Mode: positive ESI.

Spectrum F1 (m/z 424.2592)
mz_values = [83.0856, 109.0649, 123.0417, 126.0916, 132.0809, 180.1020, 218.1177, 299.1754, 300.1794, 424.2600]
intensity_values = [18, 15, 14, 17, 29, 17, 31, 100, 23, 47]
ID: C25H34N3O3+; most likely C25H33N3O3 as [M+H]+. No structure assigned. This scan alone may not settle the call. RT 3.5 min.
Peak formulas, by exact mass: 424.2600: C25H34N3O3+ precursor | 299.1754: C18H23N2O2+ | 218.1177: C13H16NO2+ | 180.1020: C10H14NO2+ | 132.0809: C9H10N+ | 126.0916: C7H12NO+ | 109.0649: C7H9O+ | 83.0856: C6H11+

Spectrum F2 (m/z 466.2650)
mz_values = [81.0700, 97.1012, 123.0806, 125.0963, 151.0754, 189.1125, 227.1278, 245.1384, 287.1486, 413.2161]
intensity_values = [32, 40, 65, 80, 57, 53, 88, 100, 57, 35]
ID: Ion formula probably C21H40NO10+. RT 3.6 min.
Peak formulas, by exact mass: 413.2161: C21H33O8+ | 287.1486: C14H23O6+ | 245.1384: C12H21O5+ | 227.1278: C12H19O4+ | 189.1125: C9H17O4+ | 151.0754: C9H11O2+ | 125.0963: C8H13O+ | 123.0806: C8H11O+ | 97.1012: C7H13+ | 81.0700: C6H9+

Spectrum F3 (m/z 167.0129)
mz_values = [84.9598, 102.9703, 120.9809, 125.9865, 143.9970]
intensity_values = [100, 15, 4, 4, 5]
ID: Reads as inorganic or metal-containing ion. RT 3.6 min.

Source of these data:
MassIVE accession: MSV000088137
